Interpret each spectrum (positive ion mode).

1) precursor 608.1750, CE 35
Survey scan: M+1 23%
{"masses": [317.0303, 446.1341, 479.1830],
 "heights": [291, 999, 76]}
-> Tentative formulas, best first: C24H35NO15P+ (88% of fragment height). Eluted at 25.5 min.

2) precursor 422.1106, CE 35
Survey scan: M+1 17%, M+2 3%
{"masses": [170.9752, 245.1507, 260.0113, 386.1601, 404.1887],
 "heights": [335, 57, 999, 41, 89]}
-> No confident match or formula. Eluted at 25.6 min.

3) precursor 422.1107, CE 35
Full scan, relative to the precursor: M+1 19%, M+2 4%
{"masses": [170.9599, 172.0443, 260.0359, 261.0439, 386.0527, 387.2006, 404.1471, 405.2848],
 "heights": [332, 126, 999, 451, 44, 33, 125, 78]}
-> No confident match or formula. Eluted at 25.6 min.

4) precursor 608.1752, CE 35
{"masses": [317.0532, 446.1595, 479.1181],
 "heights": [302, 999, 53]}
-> Tentative formulas, best first: C31H30NO12+ (82% of fragment height). Eluted at 25.6 min.

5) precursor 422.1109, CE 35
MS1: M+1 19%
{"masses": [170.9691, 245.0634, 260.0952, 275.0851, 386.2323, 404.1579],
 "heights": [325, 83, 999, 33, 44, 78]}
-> Tentative formulas, best first: C18H21N3O7P+ (66% of fragment height). If right, neutral C18H20N3O7P, [M+H]+. Eluted at 25.7 min.

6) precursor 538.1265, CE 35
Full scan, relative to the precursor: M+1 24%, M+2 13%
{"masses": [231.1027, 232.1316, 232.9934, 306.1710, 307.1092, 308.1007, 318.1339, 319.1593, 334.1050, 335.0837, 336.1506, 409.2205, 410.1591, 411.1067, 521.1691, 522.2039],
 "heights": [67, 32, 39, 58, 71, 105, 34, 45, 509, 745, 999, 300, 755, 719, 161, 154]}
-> Unassigned. Eluted at 26.1 min.

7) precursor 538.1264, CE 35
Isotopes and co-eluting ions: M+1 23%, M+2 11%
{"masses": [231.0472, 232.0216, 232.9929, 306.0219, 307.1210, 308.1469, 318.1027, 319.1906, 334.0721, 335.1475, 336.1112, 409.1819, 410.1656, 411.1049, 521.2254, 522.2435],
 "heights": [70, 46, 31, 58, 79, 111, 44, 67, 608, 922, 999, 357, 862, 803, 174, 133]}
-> No annotation. Eluted at 26.2 min.

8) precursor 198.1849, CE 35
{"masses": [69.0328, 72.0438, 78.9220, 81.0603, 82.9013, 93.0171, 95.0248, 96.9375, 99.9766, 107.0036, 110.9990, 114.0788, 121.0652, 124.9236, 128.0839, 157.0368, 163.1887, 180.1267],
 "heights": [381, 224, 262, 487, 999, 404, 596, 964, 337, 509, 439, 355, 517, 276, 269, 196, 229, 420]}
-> Tentative composition C12H24NO+. Some main peaks are unassigned, so the spectrum may be mixed. Eluted at 26.7 min.

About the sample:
Listed for the study as a whole: Petroselinum crispum, blank sample
Acquired on: LTQ-FT (Thermo Fisher Scientific)
This injection: treatment: cultivation shelf grown; cultivar: Paramount; organism: Petroselinum crispum
Project: LC-MS analysis of parsley
